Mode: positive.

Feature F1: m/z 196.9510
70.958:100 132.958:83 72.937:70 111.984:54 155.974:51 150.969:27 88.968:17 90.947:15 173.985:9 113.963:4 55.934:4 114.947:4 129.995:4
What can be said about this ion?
Reads as inorganic or metal-containing ion. The spectrum may be mixed. RT 14.0 min. Energy setting: 35.

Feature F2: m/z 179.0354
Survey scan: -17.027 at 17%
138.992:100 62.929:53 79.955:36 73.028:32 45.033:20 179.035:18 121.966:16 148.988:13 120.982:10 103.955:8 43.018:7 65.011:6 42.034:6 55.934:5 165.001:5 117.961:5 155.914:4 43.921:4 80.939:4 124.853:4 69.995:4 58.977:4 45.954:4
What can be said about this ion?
Small ions: 73.028 C3H5O2+, 45.033 C2H5O+, 43.018 C2H3O+. No formula scored well. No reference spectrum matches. RT 14.0 min. Energy setting: 35.

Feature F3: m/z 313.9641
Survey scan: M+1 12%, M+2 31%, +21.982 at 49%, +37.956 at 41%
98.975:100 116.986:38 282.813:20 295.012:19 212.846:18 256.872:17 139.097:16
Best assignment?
Reads as inorganic or metal-containing ion. RT 13.9 min. Energy setting: 35.

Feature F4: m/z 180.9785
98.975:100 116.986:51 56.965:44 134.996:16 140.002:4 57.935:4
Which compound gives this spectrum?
Reads as inorganic or metal-containing ion. The spectrum may be mixed. RT 13.9 min. Energy setting: 35.

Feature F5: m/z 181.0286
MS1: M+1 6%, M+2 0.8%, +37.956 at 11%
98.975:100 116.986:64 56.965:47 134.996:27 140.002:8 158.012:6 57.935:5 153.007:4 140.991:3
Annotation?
Reads as inorganic or metal-containing ion. RT 14.0 min. Energy setting: 35.

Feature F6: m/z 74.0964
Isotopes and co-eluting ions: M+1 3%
74.096:100[precursor] 46.065:18[C2H8N+ (C2H4 lost)] 56.049:4 50.726:2 67.138:2 42.763:2 44.049:2[C2H6N+ (C2H6 lost)] 42.034:2 45.310:1 55.087:1 56.179:1 54.276:1 52.121:1 48.192:1
Best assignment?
Composition C4H12N+; not identified further. Class: Organonitrogen compounds. Possibly formed in the source. RT 14.0 min. Energy setting: 35.

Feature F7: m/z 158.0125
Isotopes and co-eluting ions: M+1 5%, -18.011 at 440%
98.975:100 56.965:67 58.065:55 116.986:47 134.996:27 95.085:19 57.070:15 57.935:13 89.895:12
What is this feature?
Reads as inorganic or metal-containing ion. RT 13.9 min. Energy setting: 35.

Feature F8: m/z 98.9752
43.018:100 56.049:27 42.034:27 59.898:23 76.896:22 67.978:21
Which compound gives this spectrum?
No formula scored well. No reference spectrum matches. RT 14.0 min. Energy setting: 35.

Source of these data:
Organism: Homo sapiens
Acquired on: Thermo Orbitrap Fusion Lumos Tribrid
Run details: material: CAR-T cells; health: leukemia, short-term responder to CD19 CAR T therapy; treatment: rapamycin (mTOR inhibitor); method: HILIC positive mode; outcome: Short term responders
Project: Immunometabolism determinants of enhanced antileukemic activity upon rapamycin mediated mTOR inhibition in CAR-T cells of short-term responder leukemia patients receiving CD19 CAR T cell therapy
